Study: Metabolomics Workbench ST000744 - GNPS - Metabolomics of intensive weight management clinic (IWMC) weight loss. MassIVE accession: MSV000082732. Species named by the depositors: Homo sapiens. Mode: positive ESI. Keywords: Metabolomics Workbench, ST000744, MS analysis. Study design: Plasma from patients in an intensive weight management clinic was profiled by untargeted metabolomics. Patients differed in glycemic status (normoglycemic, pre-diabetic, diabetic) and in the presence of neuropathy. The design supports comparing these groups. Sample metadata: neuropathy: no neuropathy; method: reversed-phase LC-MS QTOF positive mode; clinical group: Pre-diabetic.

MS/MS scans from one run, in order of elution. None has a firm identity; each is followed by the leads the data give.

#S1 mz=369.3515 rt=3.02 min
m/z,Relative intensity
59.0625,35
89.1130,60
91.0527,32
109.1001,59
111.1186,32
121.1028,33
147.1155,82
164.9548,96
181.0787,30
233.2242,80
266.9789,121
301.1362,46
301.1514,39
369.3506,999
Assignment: Ion formula probably C27H45+. This scan alone may not settle the call.

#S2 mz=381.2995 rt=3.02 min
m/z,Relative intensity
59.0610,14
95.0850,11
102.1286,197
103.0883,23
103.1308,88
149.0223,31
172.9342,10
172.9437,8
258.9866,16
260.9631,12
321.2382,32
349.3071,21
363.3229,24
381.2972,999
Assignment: Small ions: 95.0850 C7H11+, 59.0610 C2H7N2+. No confident formula. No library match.

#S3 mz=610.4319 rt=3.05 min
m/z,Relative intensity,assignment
151.0749,215,C9H11O2+
417.3734,542,C28H49O2+
441.3815,28,
482.3711,95,
557.3790,154,
575.4645,31,
575.5048,28,
593.4672,35,
610.4274,999,C34H60NO8+ precursor
Assignment: Ion C34H60NO8+, likely [M+NH4]+ of C34H56O8; structure open. Class: Prenol lipids. This scan alone may not settle the call.
Ranked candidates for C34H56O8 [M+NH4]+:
  Cc1c(OC2OC(C(=O)O)C(O)C(O)C2O)cc2c(c1C)OC(C)(CCCC(C)CCCC(C)CCCC(C)C)CC2 (in silico), p=0.15
  other, p=0.85

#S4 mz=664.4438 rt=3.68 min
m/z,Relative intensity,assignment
161.1321,252,C12H17+
201.1267,41,C14H17O+
265.2496,46,
283.1297,49,
301.1434,72,C18H21O4+
329.1444,44,
347.1480,132,C19H23O6+
365.1627,32,
423.2745,33,C24H39O6+
611.3928,71,C37H55O7+ (loss of 2 H2O + NH3)
629.4048,805,C37H57O8+ (loss of H2O + NH3)
664.4373,999,C37H62NO9+ precursor
Assignment: Ion formula probably C37H62NO9+.

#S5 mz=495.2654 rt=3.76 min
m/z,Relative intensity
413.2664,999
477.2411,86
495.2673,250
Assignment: Formula candidates: C30H40O4P+ (54% of fragment height). If right, neutral C30H39O4P, [M+H]+. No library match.

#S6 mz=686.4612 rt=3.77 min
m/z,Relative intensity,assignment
149.0226,233,C8H5O3+
167.0339,57,C8H7O4+
205.0863,67,C12H13O3+
279.1592,330,C16H23O4+
391.2843,999,C24H39O4+
686.4620,104,C40H64NO8+ precursor
Assignment: Ion formula probably C40H64NO8+. This ion alone may not settle the call.

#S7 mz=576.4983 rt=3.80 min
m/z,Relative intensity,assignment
279.2305,413,C18H31O2+
447.3416,40,
523.4658,57,
541.4576,127,C36H61O3+ (loss of H2O + NH3)
559.4697,999,C36H63O4+ (loss of NH3)
576.4980,945,C36H66NO4+ precursor
Assignment: Ion C36H66NO4+, likely [M+NH4]+ of C36H62O4; structure open.
Ranked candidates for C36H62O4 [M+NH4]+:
  CCCCCC1C=CC2C(C=CC(CCCCCCCC(=O)O)C2CCCCCCCC(=O)O)C1CCCCC, p=0.09
  CCCCCC=CCC=CCC=CCC=CCCCC(=O)OCCCCCCCCCCCCCCCC(=O)O, p=0.03
  other, p=0.88

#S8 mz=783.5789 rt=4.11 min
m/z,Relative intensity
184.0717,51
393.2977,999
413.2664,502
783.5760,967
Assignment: Ion C46H80NaO8+, likely [M+Na]+ of C46H80O8; structure open.
